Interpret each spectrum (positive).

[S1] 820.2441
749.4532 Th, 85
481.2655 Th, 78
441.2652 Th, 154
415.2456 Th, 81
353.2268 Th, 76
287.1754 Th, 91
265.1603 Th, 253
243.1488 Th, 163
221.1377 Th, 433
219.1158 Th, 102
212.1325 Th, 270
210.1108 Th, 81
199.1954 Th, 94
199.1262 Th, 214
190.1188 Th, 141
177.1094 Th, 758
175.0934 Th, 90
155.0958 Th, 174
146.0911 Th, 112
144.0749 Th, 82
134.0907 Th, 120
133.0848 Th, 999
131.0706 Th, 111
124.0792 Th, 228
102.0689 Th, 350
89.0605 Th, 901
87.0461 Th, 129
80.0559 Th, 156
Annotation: Small ions: 89.0605 C4H9O2+. Commonly read as 89.0605 (polyethylene glycol unit), though other structures fit. Formula: undetermined. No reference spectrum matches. tR 4.3 min.

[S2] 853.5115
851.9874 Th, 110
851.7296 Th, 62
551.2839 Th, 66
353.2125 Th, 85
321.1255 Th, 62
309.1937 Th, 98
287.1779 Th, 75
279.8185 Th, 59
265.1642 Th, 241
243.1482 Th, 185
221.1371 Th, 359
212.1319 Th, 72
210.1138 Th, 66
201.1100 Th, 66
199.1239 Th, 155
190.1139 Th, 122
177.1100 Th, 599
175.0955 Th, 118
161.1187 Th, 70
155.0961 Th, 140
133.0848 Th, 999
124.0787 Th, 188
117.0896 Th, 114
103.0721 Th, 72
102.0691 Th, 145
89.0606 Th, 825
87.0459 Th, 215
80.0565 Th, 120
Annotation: Small ions: 89.0606 C4H9O2+. Commonly read as 89.0606 (polyethylene glycol unit), though other structures fit. Formula: undetermined. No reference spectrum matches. tR 4.3 min.

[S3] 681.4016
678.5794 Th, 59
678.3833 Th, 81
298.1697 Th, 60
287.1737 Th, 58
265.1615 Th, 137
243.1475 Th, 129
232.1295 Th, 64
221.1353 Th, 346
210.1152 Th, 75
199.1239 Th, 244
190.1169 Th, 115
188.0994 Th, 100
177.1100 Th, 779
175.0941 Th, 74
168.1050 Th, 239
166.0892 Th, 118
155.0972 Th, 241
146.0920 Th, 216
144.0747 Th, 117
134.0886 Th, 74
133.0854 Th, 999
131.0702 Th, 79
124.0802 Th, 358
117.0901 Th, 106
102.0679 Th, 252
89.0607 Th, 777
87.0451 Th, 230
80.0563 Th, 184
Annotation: Small ions: 89.0607 C4H9O2+, 87.0451 C4H7O2+. Commonly read as 89.0607 (polyethylene glycol unit), though other structures fit. Formula: undetermined. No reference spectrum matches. tR 4.3 min.

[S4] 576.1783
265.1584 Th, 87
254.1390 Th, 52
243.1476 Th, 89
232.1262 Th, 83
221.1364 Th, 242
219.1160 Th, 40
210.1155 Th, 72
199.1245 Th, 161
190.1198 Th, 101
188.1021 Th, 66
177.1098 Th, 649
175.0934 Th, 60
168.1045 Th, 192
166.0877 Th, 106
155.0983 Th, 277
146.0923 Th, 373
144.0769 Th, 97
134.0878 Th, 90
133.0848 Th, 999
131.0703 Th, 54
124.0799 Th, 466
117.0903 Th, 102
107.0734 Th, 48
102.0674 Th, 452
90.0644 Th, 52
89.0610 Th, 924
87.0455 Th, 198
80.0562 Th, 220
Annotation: Small ions: 166.0877 C9H12NO2+, 89.0610 C4H9O2+. Commonly read as 89.0610 (polyethylene glycol unit), though other structures fit. Formula: undetermined. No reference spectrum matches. tR 4.3 min.

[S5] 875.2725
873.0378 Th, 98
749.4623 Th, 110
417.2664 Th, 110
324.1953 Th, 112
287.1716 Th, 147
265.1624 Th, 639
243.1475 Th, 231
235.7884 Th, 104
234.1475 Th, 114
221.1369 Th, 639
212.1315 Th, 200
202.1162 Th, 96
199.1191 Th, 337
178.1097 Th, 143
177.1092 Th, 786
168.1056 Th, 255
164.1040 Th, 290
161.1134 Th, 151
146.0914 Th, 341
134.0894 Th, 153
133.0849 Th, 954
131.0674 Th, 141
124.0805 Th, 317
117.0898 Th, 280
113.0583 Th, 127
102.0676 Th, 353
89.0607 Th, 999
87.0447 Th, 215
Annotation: Small ions: 146.0914 C5H12N3O2+, 89.0607 C4H9O2+, 87.0447 C4H7O2+. Commonly read as 89.0607 (polyethylene glycol unit), though other structures fit. Formula: undetermined. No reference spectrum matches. tR 4.3 min.

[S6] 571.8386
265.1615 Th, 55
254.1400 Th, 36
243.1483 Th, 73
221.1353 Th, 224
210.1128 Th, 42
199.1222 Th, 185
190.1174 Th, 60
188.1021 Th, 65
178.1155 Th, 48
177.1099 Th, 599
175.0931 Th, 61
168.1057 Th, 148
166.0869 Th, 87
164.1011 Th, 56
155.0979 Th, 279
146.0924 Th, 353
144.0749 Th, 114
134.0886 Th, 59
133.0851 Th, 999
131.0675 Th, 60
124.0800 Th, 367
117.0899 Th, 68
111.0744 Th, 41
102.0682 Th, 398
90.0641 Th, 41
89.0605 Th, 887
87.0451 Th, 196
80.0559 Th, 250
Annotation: Small ions: 89.0605 C4H9O2+, 87.0451 C4H7O2+. Commonly read as 89.0605 (polyethylene glycol unit), though other structures fit. Formula: undetermined. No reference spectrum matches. tR 4.3 min.

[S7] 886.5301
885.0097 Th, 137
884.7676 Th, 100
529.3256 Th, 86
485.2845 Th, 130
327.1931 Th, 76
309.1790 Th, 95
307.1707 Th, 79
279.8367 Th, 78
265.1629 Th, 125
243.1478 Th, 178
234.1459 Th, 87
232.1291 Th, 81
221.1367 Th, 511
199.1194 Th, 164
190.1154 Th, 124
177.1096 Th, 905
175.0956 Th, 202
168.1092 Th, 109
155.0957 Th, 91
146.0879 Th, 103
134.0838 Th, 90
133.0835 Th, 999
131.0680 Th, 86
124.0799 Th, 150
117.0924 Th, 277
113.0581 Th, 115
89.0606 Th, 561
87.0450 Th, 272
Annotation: Small ions: 89.0606 C4H9O2+, 87.0450 C4H7O2+. Commonly read as 89.0606 (polyethylene glycol unit), though other structures fit. Formula: undetermined. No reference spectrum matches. tR 4.3 min.

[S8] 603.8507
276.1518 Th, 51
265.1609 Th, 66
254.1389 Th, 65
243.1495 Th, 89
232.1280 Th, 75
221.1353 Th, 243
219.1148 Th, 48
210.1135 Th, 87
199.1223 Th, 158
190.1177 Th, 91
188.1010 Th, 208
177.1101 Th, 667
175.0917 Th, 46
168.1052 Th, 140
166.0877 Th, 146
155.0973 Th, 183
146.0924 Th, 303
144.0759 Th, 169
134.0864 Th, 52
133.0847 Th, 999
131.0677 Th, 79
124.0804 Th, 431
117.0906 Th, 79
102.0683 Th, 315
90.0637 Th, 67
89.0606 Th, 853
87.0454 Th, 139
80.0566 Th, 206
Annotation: Small ions: 144.0759 C5H10N3O2+, 89.0606 C4H9O2+, 87.0454 C4H7O2+. Commonly read as 89.0606 (polyethylene glycol unit), though other structures fit. Formula: undetermined. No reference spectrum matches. tR 4.3 min.

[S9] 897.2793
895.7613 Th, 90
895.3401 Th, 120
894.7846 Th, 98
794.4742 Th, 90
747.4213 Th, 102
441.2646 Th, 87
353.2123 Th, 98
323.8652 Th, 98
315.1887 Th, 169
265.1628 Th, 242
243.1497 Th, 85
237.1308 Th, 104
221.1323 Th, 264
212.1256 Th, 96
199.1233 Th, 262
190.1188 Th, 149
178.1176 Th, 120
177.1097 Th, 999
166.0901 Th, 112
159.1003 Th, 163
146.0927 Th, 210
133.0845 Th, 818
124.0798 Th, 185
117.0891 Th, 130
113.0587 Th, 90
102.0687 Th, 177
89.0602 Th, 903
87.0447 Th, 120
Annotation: Small ions: 89.0602 C4H9O2+, 87.0447 C4H7O2+. Commonly read as 89.0602 (polyethylene glycol unit), though other structures fit. Formula: undetermined. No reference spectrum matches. tR 4.3 min.

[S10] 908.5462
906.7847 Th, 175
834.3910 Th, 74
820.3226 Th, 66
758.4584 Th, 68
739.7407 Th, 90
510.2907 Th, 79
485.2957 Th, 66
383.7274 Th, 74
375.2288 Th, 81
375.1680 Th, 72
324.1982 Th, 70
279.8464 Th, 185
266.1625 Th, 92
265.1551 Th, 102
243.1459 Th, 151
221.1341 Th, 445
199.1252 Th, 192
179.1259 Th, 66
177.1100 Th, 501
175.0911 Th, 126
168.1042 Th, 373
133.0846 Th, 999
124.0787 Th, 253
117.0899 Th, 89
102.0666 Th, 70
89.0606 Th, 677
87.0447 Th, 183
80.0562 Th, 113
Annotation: Small ions: 89.0606 C4H9O2+, 87.0447 C4H7O2+. Commonly read as 89.0606 (polyethylene glycol unit), though other structures fit. Formula: undetermined. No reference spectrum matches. tR 4.3 min.

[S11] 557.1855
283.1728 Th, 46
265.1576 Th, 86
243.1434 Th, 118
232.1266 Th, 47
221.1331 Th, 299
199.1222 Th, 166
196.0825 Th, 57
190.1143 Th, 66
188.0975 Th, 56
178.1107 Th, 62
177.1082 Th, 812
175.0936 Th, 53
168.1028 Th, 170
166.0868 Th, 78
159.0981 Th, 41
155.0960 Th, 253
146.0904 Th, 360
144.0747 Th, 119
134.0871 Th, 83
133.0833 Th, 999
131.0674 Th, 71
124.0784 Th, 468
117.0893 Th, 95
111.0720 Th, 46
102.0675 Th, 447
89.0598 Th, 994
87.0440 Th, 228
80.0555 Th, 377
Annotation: Small ions: 89.0598 C4H9O2+, 87.0440 C4H7O2+. Commonly read as 89.0598 (polyethylene glycol unit), though other structures fit. Formula: undetermined. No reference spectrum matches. tR 4.4 min.

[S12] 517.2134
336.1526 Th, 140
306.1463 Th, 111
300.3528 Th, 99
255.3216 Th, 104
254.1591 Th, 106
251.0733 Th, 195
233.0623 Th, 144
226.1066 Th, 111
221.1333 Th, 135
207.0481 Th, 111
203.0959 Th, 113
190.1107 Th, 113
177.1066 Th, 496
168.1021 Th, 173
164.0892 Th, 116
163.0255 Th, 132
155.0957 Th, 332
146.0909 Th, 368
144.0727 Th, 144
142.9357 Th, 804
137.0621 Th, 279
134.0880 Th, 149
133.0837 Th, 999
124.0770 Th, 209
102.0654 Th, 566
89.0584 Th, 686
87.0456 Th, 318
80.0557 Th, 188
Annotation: Small ions: 124.0770 C7H10NO+, 102.0654 C3H8N3O+. Formula: undetermined. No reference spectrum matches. tR 4.4 min.

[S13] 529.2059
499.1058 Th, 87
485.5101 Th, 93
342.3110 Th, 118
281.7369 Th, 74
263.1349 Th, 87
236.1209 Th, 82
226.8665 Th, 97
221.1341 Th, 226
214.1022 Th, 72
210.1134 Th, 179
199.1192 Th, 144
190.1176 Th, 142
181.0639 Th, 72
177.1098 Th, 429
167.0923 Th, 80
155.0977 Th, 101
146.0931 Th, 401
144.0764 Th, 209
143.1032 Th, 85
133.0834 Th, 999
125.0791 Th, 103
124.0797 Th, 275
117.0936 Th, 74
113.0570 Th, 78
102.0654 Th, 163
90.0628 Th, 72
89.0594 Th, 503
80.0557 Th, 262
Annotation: Small ions: 102.0654 C3H8N3O+, 89.0594 C4H9O2+. Commonly read as 89.0594 (polyethylene glycol unit), though other structures fit. Formula: undetermined. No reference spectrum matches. tR 4.4 min.

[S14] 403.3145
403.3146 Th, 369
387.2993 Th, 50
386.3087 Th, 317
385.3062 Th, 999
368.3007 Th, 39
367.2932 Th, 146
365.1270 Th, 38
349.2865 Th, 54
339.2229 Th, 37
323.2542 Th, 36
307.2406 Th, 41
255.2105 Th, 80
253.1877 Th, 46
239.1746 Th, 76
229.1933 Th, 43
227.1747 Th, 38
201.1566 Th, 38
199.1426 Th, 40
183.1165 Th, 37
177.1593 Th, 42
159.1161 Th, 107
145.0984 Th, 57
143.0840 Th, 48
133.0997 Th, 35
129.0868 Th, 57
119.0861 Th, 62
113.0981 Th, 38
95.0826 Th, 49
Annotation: Ion formula probably C21H43N2O5+. This scan alone may not settle the call. tR 4.4 min.
Fragment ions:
  119.0861 = C9H11+
  145.0984 = C6H13N2O2+
  159.1161 = C12H15+
  177.1593 = C8H21N2O2+
  255.2105 = C19H27+
  307.2406 = C18H31N2O2+ loss of C3H12O3
  349.2865 = C21H37N2O2+ loss of 3 H2O
  367.2932 = C21H39N2O3+ loss of 2 H2O
  385.3062 = C21H41N2O4+ loss of H2O
  403.3146 = C21H43N2O5+ precursor

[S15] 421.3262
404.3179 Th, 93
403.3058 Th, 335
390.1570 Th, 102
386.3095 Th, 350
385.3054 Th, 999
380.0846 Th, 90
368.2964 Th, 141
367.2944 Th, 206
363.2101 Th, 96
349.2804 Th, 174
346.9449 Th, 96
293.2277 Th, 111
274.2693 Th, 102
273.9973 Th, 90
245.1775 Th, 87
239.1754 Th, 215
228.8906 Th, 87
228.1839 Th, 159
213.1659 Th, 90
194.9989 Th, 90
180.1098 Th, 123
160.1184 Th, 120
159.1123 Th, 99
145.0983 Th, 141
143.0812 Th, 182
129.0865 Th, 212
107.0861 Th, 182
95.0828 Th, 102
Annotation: Mass differences fit 2 H2O to 385.3054, 3 H2O to 367.2944. Small ions: 143.0812 C6H11N2O2+, 107.0861 C8H11+. Formula: undetermined. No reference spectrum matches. tR 4.5 min.

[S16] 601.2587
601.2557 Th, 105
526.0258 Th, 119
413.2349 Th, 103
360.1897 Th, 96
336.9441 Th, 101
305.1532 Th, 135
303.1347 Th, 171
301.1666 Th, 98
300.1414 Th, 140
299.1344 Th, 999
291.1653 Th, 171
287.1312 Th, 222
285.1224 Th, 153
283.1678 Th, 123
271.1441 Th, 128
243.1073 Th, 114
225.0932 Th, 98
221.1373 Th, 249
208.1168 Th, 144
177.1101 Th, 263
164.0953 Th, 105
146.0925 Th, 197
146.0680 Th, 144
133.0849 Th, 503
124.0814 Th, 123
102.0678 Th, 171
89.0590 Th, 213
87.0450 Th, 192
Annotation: Small ions: 89.0590 C4H9O2+, 87.0450 C4H7O2+. Commonly read as 89.0590 (polyethylene glycol unit), though other structures fit. Formula: undetermined. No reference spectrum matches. tR 4.5 min.

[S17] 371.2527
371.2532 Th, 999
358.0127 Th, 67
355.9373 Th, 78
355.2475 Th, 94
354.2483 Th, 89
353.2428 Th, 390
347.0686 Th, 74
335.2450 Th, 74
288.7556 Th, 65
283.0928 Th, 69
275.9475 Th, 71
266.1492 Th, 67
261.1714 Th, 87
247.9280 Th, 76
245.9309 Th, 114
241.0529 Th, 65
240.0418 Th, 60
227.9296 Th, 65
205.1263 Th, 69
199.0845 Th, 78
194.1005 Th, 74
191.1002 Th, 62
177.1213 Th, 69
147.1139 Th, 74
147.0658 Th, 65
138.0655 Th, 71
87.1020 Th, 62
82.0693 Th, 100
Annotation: Ion formula probably C22H36NaO3+. This scan alone may not settle the call. tR 4.5 min.

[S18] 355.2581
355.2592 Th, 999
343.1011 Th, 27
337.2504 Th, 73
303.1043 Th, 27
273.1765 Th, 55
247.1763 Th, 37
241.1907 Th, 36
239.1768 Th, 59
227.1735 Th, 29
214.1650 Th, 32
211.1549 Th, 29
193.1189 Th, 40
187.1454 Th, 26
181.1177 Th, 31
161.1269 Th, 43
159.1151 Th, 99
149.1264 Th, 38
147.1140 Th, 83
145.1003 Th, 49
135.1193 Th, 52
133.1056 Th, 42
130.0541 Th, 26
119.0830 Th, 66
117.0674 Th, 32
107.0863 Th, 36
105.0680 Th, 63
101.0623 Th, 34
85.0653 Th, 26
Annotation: Ion formula probably C22H36NaO2+. This scan alone may not settle the call. tR 4.5 min.

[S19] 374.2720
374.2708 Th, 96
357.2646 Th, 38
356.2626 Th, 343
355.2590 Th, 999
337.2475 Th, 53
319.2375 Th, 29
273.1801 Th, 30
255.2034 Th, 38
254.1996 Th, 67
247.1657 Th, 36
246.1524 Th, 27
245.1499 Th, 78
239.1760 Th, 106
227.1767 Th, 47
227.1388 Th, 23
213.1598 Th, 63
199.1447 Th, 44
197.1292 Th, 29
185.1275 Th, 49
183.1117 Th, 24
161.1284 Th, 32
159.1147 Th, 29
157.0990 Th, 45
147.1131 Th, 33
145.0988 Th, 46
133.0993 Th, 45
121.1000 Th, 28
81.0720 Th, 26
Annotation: Ion formula probably C23H36NO3+. This scan alone may not settle the call. Much of the strong signal is not assigned to this ion. tR 4.5 min.

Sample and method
Organism or sample type: Homo sapiens
Instrument: impact
Run details: method: C18 reverse phase, ESI positive, Maxis Impact HD; time: day 2; material: feces; clinical group: healthy; extract: ethanol-water (9:1)
Dataset: Malawi Legume Study
